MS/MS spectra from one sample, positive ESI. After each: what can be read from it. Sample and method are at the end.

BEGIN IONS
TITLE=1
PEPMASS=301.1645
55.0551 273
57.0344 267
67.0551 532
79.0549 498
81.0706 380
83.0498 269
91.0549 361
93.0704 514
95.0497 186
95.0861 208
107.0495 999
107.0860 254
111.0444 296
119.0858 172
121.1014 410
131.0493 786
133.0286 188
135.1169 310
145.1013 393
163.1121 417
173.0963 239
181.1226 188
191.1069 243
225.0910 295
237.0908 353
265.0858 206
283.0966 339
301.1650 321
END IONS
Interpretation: Neutral losses: C6H12O6 to 121.1014. Fragments with one fitting formula: 107.0495 C7H7O+, 93.0704 C7H9+, 79.0549 C6H7+. CE 27.5.

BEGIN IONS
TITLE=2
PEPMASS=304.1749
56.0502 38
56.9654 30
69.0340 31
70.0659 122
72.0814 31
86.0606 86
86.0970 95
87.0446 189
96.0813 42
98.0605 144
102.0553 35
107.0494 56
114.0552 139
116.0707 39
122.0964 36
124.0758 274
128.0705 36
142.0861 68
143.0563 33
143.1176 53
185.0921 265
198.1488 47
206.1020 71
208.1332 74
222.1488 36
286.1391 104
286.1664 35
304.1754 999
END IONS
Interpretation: Fragments with one fitting formula: 124.0758 C7H10NO+, 98.0605 C5H8NO+, 87.0446 C4H7O2+. CE 27.5.

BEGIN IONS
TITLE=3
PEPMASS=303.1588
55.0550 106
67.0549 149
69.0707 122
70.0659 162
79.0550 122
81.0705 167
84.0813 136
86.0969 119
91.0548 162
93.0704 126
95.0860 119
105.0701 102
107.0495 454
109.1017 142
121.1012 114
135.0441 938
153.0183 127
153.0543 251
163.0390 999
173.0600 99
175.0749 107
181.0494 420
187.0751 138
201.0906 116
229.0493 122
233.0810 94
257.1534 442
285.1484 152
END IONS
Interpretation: Neutral losses: H2O to 285.1484, CH2O2 to 257.1534. Fragments with one fitting formula: 107.0495 C7H7O+, 91.0548 C7H7+, 81.0705 C6H9+. CE 27.5.

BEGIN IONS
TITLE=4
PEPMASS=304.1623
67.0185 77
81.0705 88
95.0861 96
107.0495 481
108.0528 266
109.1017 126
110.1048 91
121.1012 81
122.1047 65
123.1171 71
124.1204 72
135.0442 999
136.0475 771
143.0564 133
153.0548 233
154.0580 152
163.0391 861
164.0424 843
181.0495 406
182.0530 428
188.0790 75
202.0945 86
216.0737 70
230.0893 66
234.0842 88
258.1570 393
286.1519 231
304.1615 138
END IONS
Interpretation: Neutral losses: H2O to 286.1519, CH2O2 to 258.1570. Fragments with one fitting formula: 153.0548 C8H9O3+, 109.1017 C8H13+, 107.0495 C7H7O+. CE 27.5.

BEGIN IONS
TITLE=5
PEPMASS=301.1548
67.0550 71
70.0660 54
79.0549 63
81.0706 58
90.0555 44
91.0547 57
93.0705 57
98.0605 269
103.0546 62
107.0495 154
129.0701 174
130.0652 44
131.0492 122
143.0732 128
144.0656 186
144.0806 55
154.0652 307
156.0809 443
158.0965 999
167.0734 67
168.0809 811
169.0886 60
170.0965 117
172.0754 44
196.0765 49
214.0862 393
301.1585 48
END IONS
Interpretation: Assigned ions: 214.0862 C13H12NO2+, 168.0809 C12H10N+, 158.0965 C11H12N+, 156.0809 C11H10N+, 154.0652 C11H8N+, 98.0605 C5H8NO+. C17H21N2O3+; most likely C17H20N2O3 as [M+H]+. No structure assigned. Confidence 0.85. CE 27.5.
Ranked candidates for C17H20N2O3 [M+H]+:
  CCC(=O)N1C(C(=O)OC)Cc2c([nH]c3ccccc23)C1C, p=28%
  CCCC(=O)N1C(C(=O)O)Cc2c([nH]c3ccccc23)C1C (in silico), p=4%
  something else, p=68%

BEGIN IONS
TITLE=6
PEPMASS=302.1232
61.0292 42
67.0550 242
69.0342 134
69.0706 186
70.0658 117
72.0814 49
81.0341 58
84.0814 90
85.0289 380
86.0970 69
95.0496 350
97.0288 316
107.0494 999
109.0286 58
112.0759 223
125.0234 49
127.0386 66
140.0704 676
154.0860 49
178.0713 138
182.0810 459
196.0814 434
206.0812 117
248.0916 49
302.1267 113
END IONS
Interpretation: Fragment formulas: 182.0810 C9H12NO3+, 140.0704 C7H10NO2+, 107.0494 C7H7O+. C13H20NO7+; most likely C13H19NO7 as [M+H]+. No structure assigned. Confidence 0.81. CE 27.5.
Ranked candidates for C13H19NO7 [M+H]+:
  CCC1=C(C)C(=O)N(C2OC(CO)C(O)C(O)C2O)C1=O, p=39%
  something else, p=61%

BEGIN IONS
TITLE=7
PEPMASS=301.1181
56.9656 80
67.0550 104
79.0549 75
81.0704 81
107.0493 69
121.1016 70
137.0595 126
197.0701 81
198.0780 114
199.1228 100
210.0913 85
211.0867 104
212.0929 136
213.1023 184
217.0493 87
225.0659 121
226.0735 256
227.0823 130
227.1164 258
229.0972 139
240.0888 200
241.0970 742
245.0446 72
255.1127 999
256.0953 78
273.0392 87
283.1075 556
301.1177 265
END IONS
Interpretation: Assigned ions: 255.1127 C15H15N2O2+, 241.0970 C14H13N2O2+, 229.0972 C13H13N2O2+, 227.0823 C13H11N2O2+, 213.1023 C13H13N2O+, 212.0929 C10H14NO4+. C16H17N2O4+; most likely C16H16N2O4 as [M+H]+. No structure assigned. Confidence 0.86. CE 27.5.

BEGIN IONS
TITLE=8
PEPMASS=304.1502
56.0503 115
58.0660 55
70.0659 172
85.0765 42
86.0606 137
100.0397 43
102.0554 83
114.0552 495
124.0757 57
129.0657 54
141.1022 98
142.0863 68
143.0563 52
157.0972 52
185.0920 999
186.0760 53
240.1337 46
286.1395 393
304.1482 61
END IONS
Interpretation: Fragments: 185.0920 C8H13N2O3+, 114.0552 C5H8NO2+, 86.0606 C4H8NO+, 70.0659 C4H8N+. Likely Nicotianamine, NC(CCNC(CCN1CCC1C(=O)O)C(=O)O)C(=O)O (C12H21N3O6, [M+H]+). Confidence 0.74. CE 27.5.
Ranked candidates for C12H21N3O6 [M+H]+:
  Nicotianamine, NC(CCNC(CCN1CCC1C(=O)O)C(=O)O)C(=O)O, p=74%
  something else, p=26%

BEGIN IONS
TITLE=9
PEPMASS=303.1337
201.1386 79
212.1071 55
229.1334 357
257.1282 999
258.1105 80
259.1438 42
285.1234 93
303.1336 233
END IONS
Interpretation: Peaks explained: 285.1234 C16H17N2O3+, 259.1438 C15H19N2O2+, 257.1282 C15H17N2O2+, 229.1334 C14H17N2O+, 212.1071 C14H14NO+, 201.1386 C13H17N2+. C16H19N2O4+; most likely C16H18N2O4 as [M+H]+. No structure assigned. Confidence 0.89. CE 27.5.
Ranked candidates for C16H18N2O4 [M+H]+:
  C=CC1=C(C)C(=CC2=C(C)C(CCC(=O)O)C(=O)N2)NC1=O, p=10%
  CCC1=C(C)C(=O)NC1=CC1=NC(=O)C(CCC(=O)O)=C1C (in silico), p=7%
  something else, p=83%

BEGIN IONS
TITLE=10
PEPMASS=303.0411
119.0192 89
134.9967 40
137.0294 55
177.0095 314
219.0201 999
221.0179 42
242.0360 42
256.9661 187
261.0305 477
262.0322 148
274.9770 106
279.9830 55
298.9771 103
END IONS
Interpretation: Formula candidates: C12H12N2NaO4S+ (score 0.08, explains 51%). Neutral losses: C2H2O to 261.0305. CE 27.5.

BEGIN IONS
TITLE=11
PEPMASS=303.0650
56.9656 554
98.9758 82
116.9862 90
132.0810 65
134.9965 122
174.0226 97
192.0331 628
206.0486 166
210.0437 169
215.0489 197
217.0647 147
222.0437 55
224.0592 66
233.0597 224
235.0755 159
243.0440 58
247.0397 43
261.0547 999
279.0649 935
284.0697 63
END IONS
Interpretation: Likely calcium adduct ion: CaC13H15N2O4+. Confidence 0.72. CE 27.5.

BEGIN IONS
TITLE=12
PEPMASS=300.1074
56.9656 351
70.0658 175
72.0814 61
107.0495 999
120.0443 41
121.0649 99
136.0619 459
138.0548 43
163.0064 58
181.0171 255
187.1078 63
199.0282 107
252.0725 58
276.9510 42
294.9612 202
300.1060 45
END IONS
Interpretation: Fragments with one fitting formula: 136.0619 C5H6N5+, 107.0495 C7H7O+, 70.0658 C4H8N+. CE 27.5.

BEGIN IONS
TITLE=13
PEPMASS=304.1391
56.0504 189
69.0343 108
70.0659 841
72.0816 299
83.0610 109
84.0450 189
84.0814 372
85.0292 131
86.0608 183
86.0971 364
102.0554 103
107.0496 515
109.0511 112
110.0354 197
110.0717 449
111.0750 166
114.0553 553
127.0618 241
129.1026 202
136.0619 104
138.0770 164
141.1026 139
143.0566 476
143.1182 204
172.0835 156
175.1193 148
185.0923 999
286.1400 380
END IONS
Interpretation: Main product ions: 114.0553 C5H8NO2+, 70.0659 C4H8N+. Ion formula probably C13H22NO7+. CE 27.5.

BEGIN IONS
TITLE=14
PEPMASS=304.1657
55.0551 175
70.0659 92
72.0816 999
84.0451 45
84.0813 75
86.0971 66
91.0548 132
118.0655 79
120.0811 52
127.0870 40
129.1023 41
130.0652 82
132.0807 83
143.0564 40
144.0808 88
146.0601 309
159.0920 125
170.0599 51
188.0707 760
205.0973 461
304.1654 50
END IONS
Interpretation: Fragments: 205.0973 C11H13N2O2+, 188.0707 C11H10NO2+, 146.0601 C9H8NO+, 72.0816 C4H10N+. [M+H]+ of C16H21N3O3; probably Val-trp, CC(C)C(N)C(=O)NC(Cc1c[nH]c2ccccc12)C(=O)O or a near isomer. Confidence 0.86. CE 27.5.
Ranked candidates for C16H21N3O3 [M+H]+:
  Val-trp, CC(C)C(N)C(=O)NC(Cc1c[nH]c2ccccc12)C(=O)O, p=86%
  something else, p=14%

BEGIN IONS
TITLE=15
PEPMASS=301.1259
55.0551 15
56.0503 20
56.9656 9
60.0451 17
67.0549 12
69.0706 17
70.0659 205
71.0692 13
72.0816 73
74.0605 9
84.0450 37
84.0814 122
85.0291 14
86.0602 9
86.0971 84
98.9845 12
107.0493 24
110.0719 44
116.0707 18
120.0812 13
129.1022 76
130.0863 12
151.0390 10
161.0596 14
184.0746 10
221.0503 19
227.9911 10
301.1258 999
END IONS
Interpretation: Fragments with one fitting formula: 129.1022 C6H13N2O+, 86.0971 C5H12N+, 84.0814 C5H10N+. CE 27.5.

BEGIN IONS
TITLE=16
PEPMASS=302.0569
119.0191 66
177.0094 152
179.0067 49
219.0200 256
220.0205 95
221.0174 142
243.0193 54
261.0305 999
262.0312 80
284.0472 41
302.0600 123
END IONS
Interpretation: Formula candidates: C12H13N3NaO3S+ (score 0.10, explains 52%). CE 27.5.

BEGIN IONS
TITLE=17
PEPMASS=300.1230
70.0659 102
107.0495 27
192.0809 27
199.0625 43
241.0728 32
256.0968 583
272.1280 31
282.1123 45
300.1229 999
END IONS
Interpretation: Main product ions: 282.1123 C17H16NO3+, 272.1280 C16H18NO3+, 256.0968 C15H14NO3+, 192.0809 C14H10N+, 107.0495 C7H7O+, 70.0659 C4H8N+. C17H18NO4+; most likely C17H17NO4 as [M+H]+. No structure assigned. Confidence 0.84. CE 27.5.

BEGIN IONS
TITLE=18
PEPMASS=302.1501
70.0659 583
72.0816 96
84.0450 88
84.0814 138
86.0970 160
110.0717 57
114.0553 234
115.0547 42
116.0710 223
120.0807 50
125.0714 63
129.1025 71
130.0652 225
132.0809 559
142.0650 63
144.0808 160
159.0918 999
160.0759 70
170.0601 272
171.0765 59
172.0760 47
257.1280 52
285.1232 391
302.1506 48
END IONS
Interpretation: Fragment formulas: 159.0918 C10H11N2+, 132.0809 C9H10N+, 70.0659 C4H8N+. [M+H]+ of C16H19N3O3; probably trp-pro, NC(Cc1c[nH]c2ccccc12)C(=O)N1CCCC1C(=O)O or a near isomer. Likely class: Carboxylic acids and derivatives. Confidence 0.78. CE 27.5.
Ranked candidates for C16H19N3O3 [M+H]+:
  trp-pro, NC(Cc1c[nH]c2ccccc12)C(=O)N1CCCC1C(=O)O, p=78%
  something else, p=22%

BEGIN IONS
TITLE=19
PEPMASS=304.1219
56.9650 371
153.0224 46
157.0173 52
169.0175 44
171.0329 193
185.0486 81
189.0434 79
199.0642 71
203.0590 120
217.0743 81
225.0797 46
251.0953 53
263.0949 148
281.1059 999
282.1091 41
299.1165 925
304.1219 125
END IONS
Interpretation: Likely calcium adduct ion: CaC15H22NO3+. Confidence 0.71. CE 27.5.

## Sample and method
Organism listed for the study: Cucurbita moschata
MS platform: Q Exactive
Data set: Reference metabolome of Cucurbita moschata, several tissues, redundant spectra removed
